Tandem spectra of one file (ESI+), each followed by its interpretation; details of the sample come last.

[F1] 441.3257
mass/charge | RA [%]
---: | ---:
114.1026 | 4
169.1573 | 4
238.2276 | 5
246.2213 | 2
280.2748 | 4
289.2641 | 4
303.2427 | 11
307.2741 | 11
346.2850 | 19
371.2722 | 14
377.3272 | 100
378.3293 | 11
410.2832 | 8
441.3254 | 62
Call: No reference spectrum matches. Formula candidates: C23H45N4O2S+ (86% of fragment height). RT 5.0 min.

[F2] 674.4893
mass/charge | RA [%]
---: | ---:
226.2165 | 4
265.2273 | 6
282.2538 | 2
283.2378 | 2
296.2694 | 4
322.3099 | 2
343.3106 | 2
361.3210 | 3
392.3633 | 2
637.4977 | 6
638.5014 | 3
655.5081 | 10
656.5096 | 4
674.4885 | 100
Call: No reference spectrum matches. No confident formula. RT 5.0 min.

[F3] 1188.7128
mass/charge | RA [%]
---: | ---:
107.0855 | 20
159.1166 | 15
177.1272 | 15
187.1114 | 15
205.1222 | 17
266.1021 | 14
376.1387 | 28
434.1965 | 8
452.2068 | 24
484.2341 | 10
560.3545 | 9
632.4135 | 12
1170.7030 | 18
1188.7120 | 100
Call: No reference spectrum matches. No confident formula. Mass differences fit H2O to 1170.7030. By mass alone: 159.1166 C12H15+, 107.0855 C8H11+. RT 5.0 min.

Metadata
Sample origin: Streptomyces sp.
MS platform: Q Exactive
Study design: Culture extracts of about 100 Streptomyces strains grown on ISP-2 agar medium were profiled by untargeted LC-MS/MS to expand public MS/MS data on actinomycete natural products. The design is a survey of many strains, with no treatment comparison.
Extract: methanol
Method: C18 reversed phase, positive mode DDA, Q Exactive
Medium: ISP-2 agar
Material: culture extract
Time: 14 days
Project: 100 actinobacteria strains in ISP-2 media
